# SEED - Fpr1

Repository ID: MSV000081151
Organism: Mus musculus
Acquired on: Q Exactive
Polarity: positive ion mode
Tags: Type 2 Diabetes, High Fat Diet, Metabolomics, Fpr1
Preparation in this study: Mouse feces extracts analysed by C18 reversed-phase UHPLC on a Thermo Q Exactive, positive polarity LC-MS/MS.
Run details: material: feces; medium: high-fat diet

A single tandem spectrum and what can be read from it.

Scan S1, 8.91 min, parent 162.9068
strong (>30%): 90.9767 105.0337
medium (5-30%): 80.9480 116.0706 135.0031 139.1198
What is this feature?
Reads as inorganic or metal-containing ion. This scan alone may not settle the call. Confidence 0.78.
